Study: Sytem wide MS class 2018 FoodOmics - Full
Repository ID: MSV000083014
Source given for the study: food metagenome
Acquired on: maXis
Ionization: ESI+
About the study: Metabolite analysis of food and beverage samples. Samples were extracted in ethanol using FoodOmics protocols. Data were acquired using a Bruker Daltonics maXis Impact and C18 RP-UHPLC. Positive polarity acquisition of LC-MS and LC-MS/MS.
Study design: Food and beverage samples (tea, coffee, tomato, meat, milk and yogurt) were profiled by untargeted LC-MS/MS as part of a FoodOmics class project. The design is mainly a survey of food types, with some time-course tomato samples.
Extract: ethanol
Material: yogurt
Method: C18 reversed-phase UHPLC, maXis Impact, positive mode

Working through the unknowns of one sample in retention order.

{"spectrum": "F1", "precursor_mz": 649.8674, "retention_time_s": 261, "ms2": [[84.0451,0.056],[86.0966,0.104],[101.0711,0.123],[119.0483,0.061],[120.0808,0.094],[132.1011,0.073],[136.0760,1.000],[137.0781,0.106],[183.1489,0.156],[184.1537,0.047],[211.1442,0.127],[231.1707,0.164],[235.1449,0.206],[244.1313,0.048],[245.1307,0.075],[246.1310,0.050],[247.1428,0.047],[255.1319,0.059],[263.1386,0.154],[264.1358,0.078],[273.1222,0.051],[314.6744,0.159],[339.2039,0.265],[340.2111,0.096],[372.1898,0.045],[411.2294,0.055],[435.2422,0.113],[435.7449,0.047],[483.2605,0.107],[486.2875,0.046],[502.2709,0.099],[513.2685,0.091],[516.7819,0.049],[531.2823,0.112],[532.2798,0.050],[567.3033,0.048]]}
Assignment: By mass alone: 136.0760 C8H10NO+, 120.0808 C8H10N+, 101.0711 C4H9N2O+, 86.0966 C5H12N+. Possible markers: 136.0760 (tyrosine immonium). No formula scored well. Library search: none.

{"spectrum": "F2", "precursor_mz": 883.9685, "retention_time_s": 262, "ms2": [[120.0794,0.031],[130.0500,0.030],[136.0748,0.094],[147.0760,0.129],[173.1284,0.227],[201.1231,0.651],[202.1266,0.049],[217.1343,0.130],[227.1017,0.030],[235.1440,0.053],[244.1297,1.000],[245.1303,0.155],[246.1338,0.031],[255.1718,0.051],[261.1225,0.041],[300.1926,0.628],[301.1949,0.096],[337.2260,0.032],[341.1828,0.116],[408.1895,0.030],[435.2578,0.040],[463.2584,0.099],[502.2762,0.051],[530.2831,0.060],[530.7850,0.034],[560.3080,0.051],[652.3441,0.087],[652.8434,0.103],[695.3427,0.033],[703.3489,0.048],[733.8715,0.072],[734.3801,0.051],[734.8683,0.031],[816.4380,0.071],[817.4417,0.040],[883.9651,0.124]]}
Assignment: By mass alone: 173.1284 C8H17N2O2+, 147.0760 C5H11N2O3+. No formula scored well. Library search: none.

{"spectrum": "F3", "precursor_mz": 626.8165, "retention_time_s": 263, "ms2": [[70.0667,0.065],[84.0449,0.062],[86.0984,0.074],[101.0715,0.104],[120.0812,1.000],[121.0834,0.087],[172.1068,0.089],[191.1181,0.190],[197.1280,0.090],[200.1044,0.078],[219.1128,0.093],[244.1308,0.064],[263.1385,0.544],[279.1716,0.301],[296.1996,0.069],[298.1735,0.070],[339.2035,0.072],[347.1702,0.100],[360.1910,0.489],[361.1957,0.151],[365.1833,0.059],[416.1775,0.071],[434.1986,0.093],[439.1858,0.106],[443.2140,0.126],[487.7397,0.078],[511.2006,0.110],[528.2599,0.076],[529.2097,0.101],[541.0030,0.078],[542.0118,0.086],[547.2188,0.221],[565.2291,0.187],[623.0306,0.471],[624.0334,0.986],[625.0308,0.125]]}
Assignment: By mass alone: 120.0812 C8H10N+, 101.0715 C4H9N2O+, 84.0449 C4H6NO+. Possible markers: 120.0812 (phenylalanine immonium). No formula scored well. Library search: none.
